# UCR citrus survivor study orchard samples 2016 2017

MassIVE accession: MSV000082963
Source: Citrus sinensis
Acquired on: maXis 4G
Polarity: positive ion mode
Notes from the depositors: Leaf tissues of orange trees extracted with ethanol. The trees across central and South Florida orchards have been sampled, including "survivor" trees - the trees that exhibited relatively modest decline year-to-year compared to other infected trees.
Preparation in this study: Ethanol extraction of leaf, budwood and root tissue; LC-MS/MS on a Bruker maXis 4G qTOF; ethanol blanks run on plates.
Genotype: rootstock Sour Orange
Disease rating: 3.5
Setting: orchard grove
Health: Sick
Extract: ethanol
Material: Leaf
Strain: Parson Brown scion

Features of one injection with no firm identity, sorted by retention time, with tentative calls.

spec = Spectrum(spectrumId="F1", rtSec=70, selectedIonMz=297.0614, ions=[(83.0482, 18, "C5H7O+"), (85.0295, 28, "C4H5O2+"), (95.0536, 17), (105.0335, 100, "C7H5O+"), (123.0463, 22), (129.0102, 13), (133.0769, 9), (147.0393, 13), (221.0320, 10), (233.0070, 13), (251.0517, 11), (263.1372, 9), (277.0695, 12), (297.0580, 22, "C13H13O8+ precursor")])
Call: Best ion formula, uncertain: C13H13O8+. This scan alone may not settle the call.

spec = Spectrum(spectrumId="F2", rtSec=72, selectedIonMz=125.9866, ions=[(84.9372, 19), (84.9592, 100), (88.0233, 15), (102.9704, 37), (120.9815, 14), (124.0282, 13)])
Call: Probably not a sample metabolite as such: calcium adduct ion, CaC3H4NO2+.

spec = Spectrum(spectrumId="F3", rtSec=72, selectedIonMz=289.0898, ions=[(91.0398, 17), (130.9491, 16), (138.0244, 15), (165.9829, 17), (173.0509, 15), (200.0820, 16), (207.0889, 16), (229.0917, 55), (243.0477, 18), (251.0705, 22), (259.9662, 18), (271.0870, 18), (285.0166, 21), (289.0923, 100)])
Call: Mass differences fit C2H6O to 243.0477.

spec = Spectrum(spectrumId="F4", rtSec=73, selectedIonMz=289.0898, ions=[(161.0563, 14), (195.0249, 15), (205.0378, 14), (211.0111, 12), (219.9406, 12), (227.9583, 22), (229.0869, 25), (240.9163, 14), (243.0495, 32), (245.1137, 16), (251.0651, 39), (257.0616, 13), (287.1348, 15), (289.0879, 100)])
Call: Mass differences fit CH4O to 257.0616, C2H6O to 243.0495.

spec = Spectrum(spectrumId="F5", rtSec=75, selectedIonMz=382.1714, ions=[(116.0334, 9, "C4H6NO3+"), (145.0507, 9), (147.0418, 10), (158.9970, 5), (202.1068, 14), (220.1173, 100), (249.0605, 9, "C10H9N4O4+"), (252.0765, 6, "C14H10N3O2+"), (259.9681, 5), (295.0579, 7), (357.0368, 8), (380.0600, 5), (380.2594, 10), (382.1690, 7, "C16H24N5O6+ precursor")])
Call: Tentatively Zeatin-o-glucoside, CC(=CCNc1ncnc2nc[nH]c12)COC1OC(CO)C(O)C(O)C1O or a related isomer (C16H23N5O6, [M+H]+).
Candidates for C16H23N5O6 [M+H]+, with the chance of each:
- Zeatin-o-glucoside, CC(=CCNc1ncnc2nc[nH]c12)COC1OC(CO)C(O)C(O)C1O 0.61
- none of these 0.39

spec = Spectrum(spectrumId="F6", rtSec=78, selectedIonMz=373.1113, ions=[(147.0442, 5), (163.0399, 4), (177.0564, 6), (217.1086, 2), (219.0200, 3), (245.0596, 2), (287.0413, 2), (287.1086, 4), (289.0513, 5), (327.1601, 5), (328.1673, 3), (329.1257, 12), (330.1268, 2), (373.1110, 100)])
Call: Best ion formula, uncertain: C14H22NaO10+. This scan alone may not settle the call.

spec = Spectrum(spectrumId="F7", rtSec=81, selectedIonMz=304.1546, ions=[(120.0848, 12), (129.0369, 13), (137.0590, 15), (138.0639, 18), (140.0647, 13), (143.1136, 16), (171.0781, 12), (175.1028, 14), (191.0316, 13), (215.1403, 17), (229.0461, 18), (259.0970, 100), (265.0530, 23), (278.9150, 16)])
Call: Best ion formula, uncertain: C17H22NO4+. Some main peaks are unassigned, so the spectrum may be mixed.

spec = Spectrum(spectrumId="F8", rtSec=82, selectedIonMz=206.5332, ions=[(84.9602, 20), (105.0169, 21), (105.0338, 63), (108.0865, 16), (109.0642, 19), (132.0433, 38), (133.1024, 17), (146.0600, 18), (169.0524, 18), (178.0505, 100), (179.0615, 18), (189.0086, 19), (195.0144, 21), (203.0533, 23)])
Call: Unknown.

spec = Spectrum(spectrumId="F9", rtSec=82, selectedIonMz=265.1552, ions=[(89.1037, 6), (95.0475, 3), (145.0287, 15, "C9H5O2+"), (147.0398, 5), (149.0615, 5), (156.9725, 3), (177.0550, 100, "C10H9O3+ feruloyl acylium"), (178.0247, 3), (178.0611, 3), (212.0291, 3), (232.0943, 2), (248.1284, 4, "C14H18NO3+"), (251.0547, 3), (265.1548, 63, "C14H21N2O3+ precursor")])
Call: [M+H]+ of C14H20N2O3, probably Feruloylputrescine, COc1cc(C=CC(=O)NCCCCN)ccc1O. Class: Cinnamic acids and derivatives. This scan alone may not settle the call.
Candidates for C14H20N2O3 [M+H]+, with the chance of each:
- Feruloylputrescine, COc1cc(C=CC(=O)NCCCCN)ccc1O 0.74
- none of these 0.26

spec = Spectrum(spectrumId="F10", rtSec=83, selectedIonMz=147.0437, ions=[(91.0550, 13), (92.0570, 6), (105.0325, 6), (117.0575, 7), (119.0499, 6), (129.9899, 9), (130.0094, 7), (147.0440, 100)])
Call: Best ion formula, uncertain: C9H7O2+.

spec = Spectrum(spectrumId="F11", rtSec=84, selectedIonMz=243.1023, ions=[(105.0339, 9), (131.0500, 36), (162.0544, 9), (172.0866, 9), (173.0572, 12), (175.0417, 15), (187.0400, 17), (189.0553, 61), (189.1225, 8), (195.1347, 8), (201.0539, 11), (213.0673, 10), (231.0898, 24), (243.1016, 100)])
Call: Best ion formula, uncertain: C15H15O3+.

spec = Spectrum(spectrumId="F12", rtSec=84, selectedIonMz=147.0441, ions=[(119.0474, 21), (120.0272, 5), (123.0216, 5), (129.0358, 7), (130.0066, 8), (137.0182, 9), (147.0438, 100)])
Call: Composition C9H7O2+; not identified further. This scan alone may not settle the call.

spec = Spectrum(spectrumId="F13", rtSec=85, selectedIonMz=409.0757, ions=[(105.0433, 4), (136.0621, 12), (145.0291, 24, "C9H5O2+"), (145.0520, 5), (149.0615, 5), (174.9760, 4), (177.0546, 51, "C10H9O3+ feruloyl acylium"), (178.0537, 7), (180.0713, 4), (199.0370, 32), (233.0273, 17), (234.0312, 6), (239.1626, 5), (409.0758, 100, "C16H18NaO11+ precursor")])
Call: [M+Na]+ of C16H18O11, probably O-Feruloylgalactaric acid, COc1cc(C=CC(=O)OC(C(=O)O)C(O)C(O)C(O)C(=O)O)ccc1O. This scan alone may not settle the call.
Candidates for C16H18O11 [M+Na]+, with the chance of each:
- O-Feruloylgalactaric acid, COc1cc(C=CC(=O)OC(C(=O)O)C(O)C(O)C(O)C(=O)O)ccc1O 0.80
- none of these 0.20

spec = Spectrum(spectrumId="F14", rtSec=86, selectedIonMz=409.0743, ions=[(127.0411, 5), (136.0601, 6), (145.0285, 20, "C9H5O2+"), (146.0315, 5), (161.0787, 5), (162.0549, 5), (177.0550, 40, "C10H9O3+"), (178.0571, 5), (199.0402, 28, "C12H7O3+"), (215.0148, 6, "C6H8NaO7+"), (233.0297, 19, "C8H9O8+"), (249.0345, 5, "C10H10NaO6+"), (407.1379, 5), (409.0749, 100, "C16H18NaO11+ precursor")])
Call: Best ion formula, uncertain: C16H18NaO11+.
Candidates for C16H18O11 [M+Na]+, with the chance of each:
- O-Feruloylgalactaric acid, COc1cc(C=CC(=O)OC(C(=O)O)C(O)C(O)C(O)C(=O)O)ccc1O 0.18
- COc1cc(C=CC(=O)OC(C(O)C(=O)O)C(O)C(O)C(=O)O)ccc1O (in silico) 0.03
- none of these 0.79

spec = Spectrum(spectrumId="F15", rtSec=87, selectedIonMz=409.0755, ions=[(117.0305, 3, "C6H6NaO+"), (145.0287, 16, "C9H5O2+"), (177.0564, 37), (199.0373, 28), (203.1105, 3), (229.1426, 4), (233.0256, 18, "C6H10NaO8+"), (254.9916, 3), (277.0367, 3), (293.0426, 6), (361.0568, 3), (386.8480, 3), (407.1989, 3), (409.0742, 100, "C16H18NaO11+ precursor")])
Call: Composition C16H18NaO11+; not identified further. This scan alone may not settle the call.
